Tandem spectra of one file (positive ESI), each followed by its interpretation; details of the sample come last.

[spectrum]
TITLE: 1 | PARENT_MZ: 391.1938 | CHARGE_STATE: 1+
mz 149.0234 intensity 0.8 "C8H5O3+"
mz 319.1725 intensity 0.8 "C13H28NaO7+ (loss of C3H4O2)"
mz 333.1882 intensity 11.3 "C14H30NaO7+ (loss of C2H2O2)"
mz 334.1915 intensity 1.8
mz 391.1934 intensity 100.0 "precursor"
Result: Ion formula probably C16H32NaO9+. Likely class: Carboxylic acids and derivatives. (p = 0.64). RT = 375 s

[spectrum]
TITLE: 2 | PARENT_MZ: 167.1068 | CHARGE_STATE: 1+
mz 97.0281 intensity 30.7 "C5H5O2+ (loss of C5H10)"
mz 99.0437 intensity 22.5 "C5H7O2+ (loss of C5H8)"
mz 107.0853 intensity 22.8 "C8H11+ (loss of C2H4O2)"
mz 109.0645 intensity 24.3 "C7H9O+ (loss of C3H6O)"
mz 121.1010 intensity 27.1 "C9H13+ (loss of CH2O2)"
mz 122.0711 intensity 44.8
mz 125.0960 intensity 17.5 "C8H13O+ (loss of C2H2O)"
mz 139.0977 intensity 56.3
mz 149.0959 intensity 30.8 "C10H13O+ (loss of H2O)"
mz 167.1066 intensity 100.0 "precursor"
Result: Ion C10H15O2+, likely [M+H]+ of C10H14O2; structure open. (p = 0.86). RT = 331 s

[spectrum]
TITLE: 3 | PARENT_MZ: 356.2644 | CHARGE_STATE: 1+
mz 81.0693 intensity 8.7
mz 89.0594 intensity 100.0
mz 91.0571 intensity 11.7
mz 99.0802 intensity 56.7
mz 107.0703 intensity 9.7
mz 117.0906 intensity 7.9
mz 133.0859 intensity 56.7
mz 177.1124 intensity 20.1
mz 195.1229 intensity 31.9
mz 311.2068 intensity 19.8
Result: Precursor loses C2H7N to 311.2068. Low-mass fragments fit 133.0859 C6H13O3+, 117.0906 C6H13O2+, 107.0703 C4H11O3+, 99.0802 C6H11O+, 89.0594 C4H9O2+, 81.0693 C6H9+. Possible markers: 133.0859 (polyethylene glycol unit), 89.0594 (polyethylene glycol unit). No formula scored well. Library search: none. RT = 331 s

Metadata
Sample origin: Ostreopsis
Acquired on: LTQ Orbitrap Elite
Study design: Non-targeted LC-MS/MS of the exometabolome of an Ostreopsis dinoflagellate culture. Supernatant was extracted on PPL cartridges at pH 2 and pH 8 and compared with blanks and a palytoxin standard.
Material: culture supernatant
Extract: PPL solid phase extraction at pH 8
Project: Non-targted LC-MS/MS of Ostreopsis exometabolome from culture PPL extracts and PLTX standard
